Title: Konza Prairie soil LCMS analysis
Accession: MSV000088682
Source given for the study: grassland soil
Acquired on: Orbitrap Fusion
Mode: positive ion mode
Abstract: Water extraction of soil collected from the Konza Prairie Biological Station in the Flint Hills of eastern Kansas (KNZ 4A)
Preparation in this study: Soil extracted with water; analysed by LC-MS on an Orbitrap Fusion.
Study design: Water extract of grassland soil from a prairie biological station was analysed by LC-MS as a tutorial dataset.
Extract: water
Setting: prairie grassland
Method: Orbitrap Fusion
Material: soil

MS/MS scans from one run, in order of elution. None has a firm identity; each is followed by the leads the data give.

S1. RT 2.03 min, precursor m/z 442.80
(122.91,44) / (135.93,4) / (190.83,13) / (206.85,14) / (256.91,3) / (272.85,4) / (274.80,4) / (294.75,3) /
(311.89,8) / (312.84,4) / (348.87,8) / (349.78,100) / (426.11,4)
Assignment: Likely inorganic or metal-containing ion.

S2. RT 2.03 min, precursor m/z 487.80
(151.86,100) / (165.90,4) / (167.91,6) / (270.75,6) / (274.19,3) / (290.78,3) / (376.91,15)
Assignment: Likely inorganic or metal-containing ion.

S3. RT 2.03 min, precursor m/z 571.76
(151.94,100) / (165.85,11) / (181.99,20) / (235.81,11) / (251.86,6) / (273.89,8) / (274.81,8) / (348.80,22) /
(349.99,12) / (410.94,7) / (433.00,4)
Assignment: Likely inorganic or metal-containing ion.

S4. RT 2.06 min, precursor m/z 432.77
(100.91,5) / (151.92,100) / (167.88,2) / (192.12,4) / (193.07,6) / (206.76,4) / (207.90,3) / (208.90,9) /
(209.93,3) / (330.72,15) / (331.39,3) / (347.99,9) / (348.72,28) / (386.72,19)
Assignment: Likely inorganic or metal-containing ion.

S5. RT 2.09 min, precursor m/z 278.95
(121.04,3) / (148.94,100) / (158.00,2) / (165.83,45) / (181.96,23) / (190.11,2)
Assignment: Likely inorganic or metal-containing ion.

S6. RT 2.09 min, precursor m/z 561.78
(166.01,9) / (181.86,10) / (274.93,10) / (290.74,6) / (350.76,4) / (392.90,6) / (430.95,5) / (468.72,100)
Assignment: Likely inorganic or metal-containing ion.

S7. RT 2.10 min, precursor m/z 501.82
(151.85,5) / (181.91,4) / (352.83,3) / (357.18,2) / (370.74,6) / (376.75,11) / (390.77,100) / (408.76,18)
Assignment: Likely inorganic or metal-containing ion.

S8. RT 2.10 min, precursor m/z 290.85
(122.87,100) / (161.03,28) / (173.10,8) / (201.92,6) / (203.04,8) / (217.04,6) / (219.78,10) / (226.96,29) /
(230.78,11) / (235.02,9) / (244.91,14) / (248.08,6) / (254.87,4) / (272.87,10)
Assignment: Likely inorganic or metal-containing ion.

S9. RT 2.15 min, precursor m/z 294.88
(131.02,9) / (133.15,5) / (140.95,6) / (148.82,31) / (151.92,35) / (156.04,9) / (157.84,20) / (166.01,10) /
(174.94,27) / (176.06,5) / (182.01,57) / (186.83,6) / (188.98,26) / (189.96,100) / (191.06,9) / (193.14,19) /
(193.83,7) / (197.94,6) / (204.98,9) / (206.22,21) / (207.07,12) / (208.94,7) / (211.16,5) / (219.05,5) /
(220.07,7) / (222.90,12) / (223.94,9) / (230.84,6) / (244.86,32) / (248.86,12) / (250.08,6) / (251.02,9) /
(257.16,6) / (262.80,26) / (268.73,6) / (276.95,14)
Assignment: Likely inorganic or metal-containing ion.

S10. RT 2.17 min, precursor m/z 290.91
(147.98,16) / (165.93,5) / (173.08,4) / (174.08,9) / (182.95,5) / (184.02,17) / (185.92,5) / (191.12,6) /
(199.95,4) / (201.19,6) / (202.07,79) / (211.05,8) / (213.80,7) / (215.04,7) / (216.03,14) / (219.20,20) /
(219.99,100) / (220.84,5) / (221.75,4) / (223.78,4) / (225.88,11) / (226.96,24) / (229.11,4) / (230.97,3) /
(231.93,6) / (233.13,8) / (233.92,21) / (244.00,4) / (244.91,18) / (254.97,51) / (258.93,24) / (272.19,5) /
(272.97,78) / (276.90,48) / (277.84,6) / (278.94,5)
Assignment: Likely inorganic or metal-containing ion.

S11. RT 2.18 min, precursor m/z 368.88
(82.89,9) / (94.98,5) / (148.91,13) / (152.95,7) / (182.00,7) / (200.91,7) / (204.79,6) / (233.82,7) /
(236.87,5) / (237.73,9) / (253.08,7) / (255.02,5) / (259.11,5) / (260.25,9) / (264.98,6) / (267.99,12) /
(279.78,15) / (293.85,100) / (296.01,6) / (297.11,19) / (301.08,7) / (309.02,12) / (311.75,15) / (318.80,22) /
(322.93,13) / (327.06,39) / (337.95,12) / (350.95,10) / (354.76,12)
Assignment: Likely inorganic or metal-containing ion.

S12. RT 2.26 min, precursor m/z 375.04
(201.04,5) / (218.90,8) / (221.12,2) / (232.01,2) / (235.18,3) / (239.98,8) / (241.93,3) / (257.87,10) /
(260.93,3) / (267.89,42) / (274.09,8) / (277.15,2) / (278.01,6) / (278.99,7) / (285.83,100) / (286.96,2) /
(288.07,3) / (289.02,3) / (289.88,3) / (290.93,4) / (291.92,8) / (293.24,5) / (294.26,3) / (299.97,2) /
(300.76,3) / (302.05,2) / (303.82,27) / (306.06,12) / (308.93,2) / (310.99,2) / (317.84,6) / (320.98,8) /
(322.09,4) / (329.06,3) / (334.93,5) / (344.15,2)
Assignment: Likely inorganic or metal-containing ion.

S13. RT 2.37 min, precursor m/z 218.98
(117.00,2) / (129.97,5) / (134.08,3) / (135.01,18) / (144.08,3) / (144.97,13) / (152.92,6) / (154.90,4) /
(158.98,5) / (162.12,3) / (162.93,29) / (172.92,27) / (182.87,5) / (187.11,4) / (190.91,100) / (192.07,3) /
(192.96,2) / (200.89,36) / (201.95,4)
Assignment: Likely inorganic or metal-containing ion.

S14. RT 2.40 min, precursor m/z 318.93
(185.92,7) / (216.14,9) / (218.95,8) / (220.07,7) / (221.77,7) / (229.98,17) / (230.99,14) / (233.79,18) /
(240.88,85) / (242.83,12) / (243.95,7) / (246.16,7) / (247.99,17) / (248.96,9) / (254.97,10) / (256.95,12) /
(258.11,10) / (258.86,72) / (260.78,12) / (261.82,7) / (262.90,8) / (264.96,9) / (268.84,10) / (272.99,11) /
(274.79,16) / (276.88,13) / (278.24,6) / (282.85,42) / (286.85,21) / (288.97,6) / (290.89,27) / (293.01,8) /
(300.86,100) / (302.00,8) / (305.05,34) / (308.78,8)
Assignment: Likely inorganic or metal-containing ion.

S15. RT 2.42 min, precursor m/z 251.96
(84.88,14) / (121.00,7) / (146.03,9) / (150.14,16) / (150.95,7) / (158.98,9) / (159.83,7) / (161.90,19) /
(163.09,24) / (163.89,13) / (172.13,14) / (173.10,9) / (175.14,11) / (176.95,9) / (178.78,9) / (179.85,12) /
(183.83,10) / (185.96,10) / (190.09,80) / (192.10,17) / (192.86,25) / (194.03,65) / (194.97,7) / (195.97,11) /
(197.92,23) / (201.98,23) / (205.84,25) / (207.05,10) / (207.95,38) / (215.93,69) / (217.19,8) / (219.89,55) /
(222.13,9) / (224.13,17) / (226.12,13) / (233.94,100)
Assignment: Likely inorganic or metal-containing ion.

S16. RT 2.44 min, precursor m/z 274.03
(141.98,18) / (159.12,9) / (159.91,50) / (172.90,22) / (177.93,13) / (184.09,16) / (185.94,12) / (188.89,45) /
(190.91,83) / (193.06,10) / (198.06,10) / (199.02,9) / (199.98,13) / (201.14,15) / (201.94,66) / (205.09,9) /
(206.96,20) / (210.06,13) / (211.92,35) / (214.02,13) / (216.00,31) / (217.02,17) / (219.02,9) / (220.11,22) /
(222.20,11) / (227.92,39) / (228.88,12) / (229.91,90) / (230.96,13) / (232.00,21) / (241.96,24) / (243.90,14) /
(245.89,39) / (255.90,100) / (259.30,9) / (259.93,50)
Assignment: Likely inorganic or metal-containing ion.
